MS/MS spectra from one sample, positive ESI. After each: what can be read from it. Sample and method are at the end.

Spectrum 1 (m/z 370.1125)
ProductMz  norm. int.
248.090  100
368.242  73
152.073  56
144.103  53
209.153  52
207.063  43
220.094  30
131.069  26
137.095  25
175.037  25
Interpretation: Best ion formula, uncertain: C16H20NO9+. Another ion of the same compound would help confirm this. It comes off at 2.1 min.

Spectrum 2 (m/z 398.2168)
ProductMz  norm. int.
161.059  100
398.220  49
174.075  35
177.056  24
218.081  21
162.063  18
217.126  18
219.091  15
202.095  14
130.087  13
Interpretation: No annotation. It comes off at 2.0 min.

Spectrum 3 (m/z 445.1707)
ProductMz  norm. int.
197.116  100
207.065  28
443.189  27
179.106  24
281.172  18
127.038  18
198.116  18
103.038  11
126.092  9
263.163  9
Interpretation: Best ion formula, uncertain: C20H29O11+. (p = 0.60). It comes off at 2.2 min.
Peak formulas, by exact mass: 103.038 = C4H7O3+; 127.038 = C6H7O3+; 179.106 = C11H15O2+; 197.116 = C11H17O3+; 207.065 = C11H11O4+; 263.163 = C16H23O3+; 281.172 = C16H25O4+

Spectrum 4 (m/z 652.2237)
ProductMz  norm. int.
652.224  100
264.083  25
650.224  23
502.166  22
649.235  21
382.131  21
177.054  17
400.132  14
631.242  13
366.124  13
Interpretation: Ion C30H38NO15+, likely [M+H]+ of C30H37NO15; structure open. A better scan would help confirm this. (p = 0.76). It comes off at 1.8 min.
Peak formulas, by exact mass: 177.054 = C10H9O3+; 264.083 = C13H14NO5+; 366.124 = C10H24NO13+; 382.131 = C14H24NO11+; 502.166 = C25H28NO10+; 652.224 = precursor

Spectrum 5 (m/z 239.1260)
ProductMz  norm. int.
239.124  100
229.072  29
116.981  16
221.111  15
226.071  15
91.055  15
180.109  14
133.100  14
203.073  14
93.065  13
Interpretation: Best ion formula, uncertain: C13H19O4+. A better scan would help confirm this. Some main peaks are unassigned, so the spectrum may be mixed. It comes off at 2.1 min.

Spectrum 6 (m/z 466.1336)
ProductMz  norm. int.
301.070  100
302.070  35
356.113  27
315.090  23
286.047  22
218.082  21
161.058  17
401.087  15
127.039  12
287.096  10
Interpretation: Best ion formula, uncertain: C21H24NO11+. Class: Flavonoids. (p = 0.87). It comes off at 2.6 min.
Peak formulas, by exact mass: 127.039 = C6H7O3+; 161.058 = C10H9O2+; 218.082 = C12H12NO3+; 301.070 = C16H13O6+; 302.070 = C8H16NO11+; 401.087 = C20H17O9+ (CH7NO2 lost)

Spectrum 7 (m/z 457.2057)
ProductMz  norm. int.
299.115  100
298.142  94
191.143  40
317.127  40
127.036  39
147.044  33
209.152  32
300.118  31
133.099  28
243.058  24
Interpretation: Best ion formula, uncertain: C22H33O10+. A better scan would help confirm this. (p = 0.79). It comes off at 2.6 min.
Peak formulas, by exact mass: 127.036 = C6H7O3+; 133.099 = C10H13+; 147.044 = C9H7O2+; 191.143 = C13H19O+; 209.152 = C13H21O2+

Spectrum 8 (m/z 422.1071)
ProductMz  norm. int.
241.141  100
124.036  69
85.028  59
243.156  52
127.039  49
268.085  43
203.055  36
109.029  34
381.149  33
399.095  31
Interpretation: Best ion formula, uncertain: C19H20NO10+. Another ion of the same compound would help confirm this. It comes off at 1.9 min.

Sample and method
Organism: Citrus sinensis
Instrument: maXis 4G
Preparation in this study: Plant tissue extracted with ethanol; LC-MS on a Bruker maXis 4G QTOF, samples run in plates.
This injection: material: Budwood; hlb disease rating: 5; strain: Valencia; genotype: rootstock: Swingle
Data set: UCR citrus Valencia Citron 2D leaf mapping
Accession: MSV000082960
